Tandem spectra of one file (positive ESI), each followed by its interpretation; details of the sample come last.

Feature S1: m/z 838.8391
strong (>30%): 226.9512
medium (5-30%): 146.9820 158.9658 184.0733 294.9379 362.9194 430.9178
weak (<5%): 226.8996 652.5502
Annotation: Reads as salt cluster ion (C12H8O20F6Na11+). (p = 0.89). Retention time: 665 s.

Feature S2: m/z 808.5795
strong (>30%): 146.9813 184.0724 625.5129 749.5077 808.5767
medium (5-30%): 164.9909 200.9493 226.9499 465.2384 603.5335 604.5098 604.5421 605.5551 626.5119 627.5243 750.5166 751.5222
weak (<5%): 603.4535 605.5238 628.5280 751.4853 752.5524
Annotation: Fragments: 749.5077 C41H75NaO8P+, 146.9813 C2H5NaO4P+. Composition C44H84NNaO8P+; not identified further. (p = 0.95). Retention time: 668 s.

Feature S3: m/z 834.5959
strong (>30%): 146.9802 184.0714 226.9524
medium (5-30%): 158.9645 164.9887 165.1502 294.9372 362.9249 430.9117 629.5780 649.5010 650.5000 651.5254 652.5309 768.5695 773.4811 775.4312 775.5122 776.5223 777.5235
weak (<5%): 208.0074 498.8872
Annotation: Assigned ions: 776.5223 C44H75NO8P+, 768.5695 C47H79NO5P+. Ion formula probably C48H85NO8P+. Retention time: 669 s.

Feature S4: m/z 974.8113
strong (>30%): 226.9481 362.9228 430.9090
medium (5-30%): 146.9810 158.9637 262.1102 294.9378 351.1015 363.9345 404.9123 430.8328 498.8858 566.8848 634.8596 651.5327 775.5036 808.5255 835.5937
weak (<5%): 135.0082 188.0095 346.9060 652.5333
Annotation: Ion formula probably C63H108NO6+. This scan alone may not settle the call. Much of the strong signal is not assigned to this ion. Retention time: 671 s.

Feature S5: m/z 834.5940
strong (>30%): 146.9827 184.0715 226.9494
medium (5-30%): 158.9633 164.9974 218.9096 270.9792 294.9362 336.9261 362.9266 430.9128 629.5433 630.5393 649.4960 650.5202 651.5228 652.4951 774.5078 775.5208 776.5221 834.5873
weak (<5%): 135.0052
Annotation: Assigned ions: 775.5208 C45H76O8P+, 184.0715 C5H15NO4P+, 146.9827 C4H4O4P+. Ion formula probably C48H85NO8P+. Retention time: 671 s.

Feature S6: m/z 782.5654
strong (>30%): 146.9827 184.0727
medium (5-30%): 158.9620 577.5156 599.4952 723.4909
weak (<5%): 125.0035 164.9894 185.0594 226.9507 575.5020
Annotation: Ion formula probably C42H82NNaO8P+. (p = 0.64). Retention time: 680 s.

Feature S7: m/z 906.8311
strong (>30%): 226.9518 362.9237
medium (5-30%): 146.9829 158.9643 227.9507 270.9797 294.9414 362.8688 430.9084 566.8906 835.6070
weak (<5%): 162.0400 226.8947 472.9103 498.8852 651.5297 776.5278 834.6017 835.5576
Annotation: Reads as salt cluster ion (C13H13O26Na14+). This scan alone may not settle the call. (p = 0.88). Retention time: 682 s.

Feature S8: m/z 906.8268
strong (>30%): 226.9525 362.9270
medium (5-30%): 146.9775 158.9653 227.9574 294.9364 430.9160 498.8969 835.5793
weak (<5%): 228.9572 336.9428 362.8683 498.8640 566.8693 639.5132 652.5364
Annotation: Reads as salt cluster ion (C13H13O26Na14+). (p = 0.90). Retention time: 683 s.

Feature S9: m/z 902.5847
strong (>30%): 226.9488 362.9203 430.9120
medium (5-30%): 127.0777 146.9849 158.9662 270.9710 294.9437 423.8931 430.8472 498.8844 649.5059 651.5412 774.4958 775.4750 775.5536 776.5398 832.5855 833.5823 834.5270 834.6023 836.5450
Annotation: Ion formula probably C49H86NNaO10P+. Another ion of the same compound would help confirm this. Much of the strong signal is not assigned to this ion. Retention time: 699 s.

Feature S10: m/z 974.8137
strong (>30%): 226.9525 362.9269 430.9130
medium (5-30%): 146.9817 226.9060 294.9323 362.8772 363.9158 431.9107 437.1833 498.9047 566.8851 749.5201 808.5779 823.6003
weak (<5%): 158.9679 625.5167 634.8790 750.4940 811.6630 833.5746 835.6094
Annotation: Reads as salt cluster ion (C14H14O28Na15+). (p = 0.65). Retention time: 700 s.

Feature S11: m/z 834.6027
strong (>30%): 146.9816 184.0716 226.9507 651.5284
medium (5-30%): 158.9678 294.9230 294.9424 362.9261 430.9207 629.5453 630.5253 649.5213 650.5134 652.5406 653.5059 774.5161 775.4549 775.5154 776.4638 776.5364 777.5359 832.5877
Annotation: Ion formula probably C48H85NO8P+. This scan alone may not settle the call. Much of the strong signal is not assigned to this ion. Retention time: 702 s.

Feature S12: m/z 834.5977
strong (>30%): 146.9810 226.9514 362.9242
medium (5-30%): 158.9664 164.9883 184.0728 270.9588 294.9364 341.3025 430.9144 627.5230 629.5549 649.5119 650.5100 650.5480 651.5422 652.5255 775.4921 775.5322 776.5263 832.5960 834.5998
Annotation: Ion formula probably C48H85NO8P+. This scan alone may not settle the call. Retention time: 706 s.

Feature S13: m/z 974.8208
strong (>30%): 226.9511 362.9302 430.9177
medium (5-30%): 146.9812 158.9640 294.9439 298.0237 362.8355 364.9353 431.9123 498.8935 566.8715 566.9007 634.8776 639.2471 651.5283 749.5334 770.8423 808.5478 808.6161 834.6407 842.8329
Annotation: Reads as salt cluster ion (C14H14O28Na15+). (p = 0.65). Retention time: 706 s.

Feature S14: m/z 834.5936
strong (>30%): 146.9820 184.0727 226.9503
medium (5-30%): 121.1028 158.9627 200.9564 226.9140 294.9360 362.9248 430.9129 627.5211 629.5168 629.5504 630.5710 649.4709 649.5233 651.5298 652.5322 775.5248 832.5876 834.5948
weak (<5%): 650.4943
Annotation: Fragments: 775.5248 C45H76O8P+, 184.0727 C5H15NO4P+. Ion formula probably C48H85NO8P+. Much of the strong signal is not assigned to this ion. Retention time: 711 s.

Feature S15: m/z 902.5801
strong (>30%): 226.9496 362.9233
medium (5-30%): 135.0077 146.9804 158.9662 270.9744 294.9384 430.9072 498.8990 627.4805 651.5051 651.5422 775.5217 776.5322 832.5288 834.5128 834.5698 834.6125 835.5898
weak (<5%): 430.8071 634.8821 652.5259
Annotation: Ion formula probably C49H86NNaO10P+. Another ion of the same compound would help confirm this. Much of the strong signal is not assigned to this ion. Retention time: 712 s.

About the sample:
Source given for the study: animalia
Instrument: maXis
Preparation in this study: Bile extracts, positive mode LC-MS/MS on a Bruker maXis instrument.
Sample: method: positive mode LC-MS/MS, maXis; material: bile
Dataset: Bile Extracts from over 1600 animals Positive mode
